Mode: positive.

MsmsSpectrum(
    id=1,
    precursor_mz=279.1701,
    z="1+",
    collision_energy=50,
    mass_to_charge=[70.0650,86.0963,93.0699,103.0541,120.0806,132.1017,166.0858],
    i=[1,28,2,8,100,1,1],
    annotation=["","C5H12N+","","C8H7+","C8H10N+","",""]
)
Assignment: Tentatively H-Phe-Leu-OH, CC(C)CC(NC(=O)C(N)Cc1ccccc1)C(=O)O or a related isomer (C15H22N2O3, [M+H]+). Likely class: Carboxylic acids and derivatives. Retention 1.1 min.

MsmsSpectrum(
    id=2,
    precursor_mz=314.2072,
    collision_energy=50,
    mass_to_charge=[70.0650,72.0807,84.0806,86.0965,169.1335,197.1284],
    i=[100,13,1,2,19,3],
    annotation=["C4H8N+","C4H10N+","","","C9H17N2O+",""]
)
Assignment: Tentatively Pro-Val-Val, CC(C)C(NC(=O)C(NC(=O)C1CCCN1)C(C)C)C(=O)O or a related isomer (C15H27N3O4, [M+H]+). Retention 1.1 min.
Possible structures for C15H27N3O4 [M+H]+ (probability): Pro-Val-Val, CC(C)C(NC(=O)C(NC(=O)C1CCCN1)C(C)C)C(=O)O 0.67; other 0.33

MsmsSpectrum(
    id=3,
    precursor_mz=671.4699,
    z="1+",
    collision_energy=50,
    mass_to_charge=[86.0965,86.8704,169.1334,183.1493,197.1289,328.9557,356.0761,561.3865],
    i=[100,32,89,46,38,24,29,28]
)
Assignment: Low-mass fragments fit 169.1334 C9H17N2O+, 86.0965 C5H12N+. No formula scored well. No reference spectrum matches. Retention 1.1 min.

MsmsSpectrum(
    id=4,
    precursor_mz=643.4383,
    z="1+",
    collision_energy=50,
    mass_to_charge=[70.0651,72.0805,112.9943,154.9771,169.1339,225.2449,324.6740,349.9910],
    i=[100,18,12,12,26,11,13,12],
    annotation=["C4H8N+","C4H10N+","","","C9H17N2O+","","",""]
)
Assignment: Best ion formula, uncertain: C31H59N6O8+. Retention 1.1 min.

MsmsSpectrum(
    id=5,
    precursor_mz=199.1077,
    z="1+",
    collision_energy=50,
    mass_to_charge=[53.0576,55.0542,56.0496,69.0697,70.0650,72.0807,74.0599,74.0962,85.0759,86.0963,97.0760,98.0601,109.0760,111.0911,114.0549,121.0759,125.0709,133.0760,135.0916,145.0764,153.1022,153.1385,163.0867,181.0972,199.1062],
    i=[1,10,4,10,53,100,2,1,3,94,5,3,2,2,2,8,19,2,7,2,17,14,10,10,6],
    annotation=["","C4H7+","C3H6N+","C5H9+","C4H8N+","C4H10N+","","","","C5H12N+","C5H9N2+","","","","","C7H9N2+","C6H9N2O+","","C8H11N2+","","C8H13N2O+","","C9H11N2O+","C9H13N2O2+","C9H15N2O3+ precursor"]
)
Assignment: Likely formula C9H14N2O3 ([M+H]+, ion C9H15N2O3+). The spectrum may be mixed. Retention 1.1 min.

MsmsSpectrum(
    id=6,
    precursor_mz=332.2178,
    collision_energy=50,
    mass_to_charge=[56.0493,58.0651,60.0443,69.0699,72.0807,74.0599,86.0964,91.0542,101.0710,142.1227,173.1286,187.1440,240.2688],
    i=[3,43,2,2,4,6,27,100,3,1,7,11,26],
    annotation=["","C3H8N+","","","C4H10N+","C3H8NO+","C5H12N+","C7H7+","","","C8H17N2O2+","C9H19N2O2+",""]
)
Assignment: Likely formula C15H29N3O5 ([M+H]+, ion C15H30N3O5+). Likely class: Carboxylic acids and derivatives. A better scan would help confirm this. Retention 1.1 min.

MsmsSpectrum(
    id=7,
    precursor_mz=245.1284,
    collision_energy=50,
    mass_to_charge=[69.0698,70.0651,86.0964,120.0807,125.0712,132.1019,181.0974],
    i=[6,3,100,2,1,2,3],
    annotation=["C5H9+","","C5H12N+","","","",""]
)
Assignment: Tentatively cyclo(L-Phe-D-Pro), O=C1NC(Cc2ccccc2)C(=O)N2CCCC12 or a related isomer (C14H16N2O2, [M+H]+). The spectrum may be mixed. Retention 1.1 min.
Possible structures for C14H16N2O2 [M+H]+ (probability): cyclo(L-Phe-D-Pro), O=C1NC(Cc2ccccc2)C(=O)N2CCCC12 0.44; other 0.56

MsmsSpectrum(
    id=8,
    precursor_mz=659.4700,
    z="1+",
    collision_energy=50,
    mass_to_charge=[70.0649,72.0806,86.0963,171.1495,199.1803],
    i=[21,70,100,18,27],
    annotation=["C4H8N+","C4H10N+","C5H12N+","C9H19N2O+","C11H23N2O+"]
)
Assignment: Best ion formula, uncertain: C32H63N6O8+. Retention 1.1 min.
Possible structures for C16H31N3O4 [2M+H]+ (probability): Val-Leu-Val, CC(C)CC(NC(=O)C(N)C(C)C)C(=O)NC(C(=O)O)C(C)C 0.18; Val-Val-Ile, CCC(C)C(NC(=O)C(NC(=O)C(N)C(C)C)C(C)C)C(=O)O 0.08; Val-Ile-Val, CCC(C)C(NC(=O)C(N)C(C)C)C(=O)NC(C(=O)O)C(C)C 0.05; Val-Val-Leu, CC(C)CC(NC(=O)C(NC(=O)C(N)C(C)C)C(C)C)C(=O)O 0.04; other 0.65

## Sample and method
Species: Escherichia coli
Mass spectrometer: Thermo Orbitrap Exploris 240
Strain: clinical isolate
Dose: 4x MIC
Time: 4 h
Material: culture supernatant
Study: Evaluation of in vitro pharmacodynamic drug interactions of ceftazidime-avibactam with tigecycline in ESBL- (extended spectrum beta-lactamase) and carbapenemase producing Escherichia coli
